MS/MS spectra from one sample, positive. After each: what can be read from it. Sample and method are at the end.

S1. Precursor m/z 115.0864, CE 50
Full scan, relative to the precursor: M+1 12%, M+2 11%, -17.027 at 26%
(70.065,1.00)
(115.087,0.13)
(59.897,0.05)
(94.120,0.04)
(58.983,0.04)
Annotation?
Ion C5H11N2O+, likely [M+H]+ of C5H10N2O; structure open. Likely class: Carboxylic acids and derivatives. Estimated probability 0.83. tR 16.9 min.
Peaks:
  70.065 C4H8N+ (CH3NO lost)
  115.087 C5H11N2O+ precursor
Structure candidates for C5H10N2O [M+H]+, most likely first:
  prolinamide, NC(=O)C1CCCN1: 30%
  3-aminopiperidin-2-one, NC1CCCNC1=O: 3%
  none of these: 67%

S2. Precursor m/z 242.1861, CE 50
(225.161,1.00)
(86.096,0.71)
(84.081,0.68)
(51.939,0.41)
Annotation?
The ion is C12H24N3O2+. The spectrum may be mixed. tR 17.0 min.

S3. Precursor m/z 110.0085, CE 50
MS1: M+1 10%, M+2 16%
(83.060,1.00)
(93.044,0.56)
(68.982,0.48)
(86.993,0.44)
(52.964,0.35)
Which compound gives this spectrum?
Probably not a sample metabolite as such: magnesium adduct ion, MgC3H4NO2+. A better scan would help confirm this. Estimated probability 0.79. tR 17.0 min.

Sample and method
Instrument: Thermo Orbitrap Exploris 240
Run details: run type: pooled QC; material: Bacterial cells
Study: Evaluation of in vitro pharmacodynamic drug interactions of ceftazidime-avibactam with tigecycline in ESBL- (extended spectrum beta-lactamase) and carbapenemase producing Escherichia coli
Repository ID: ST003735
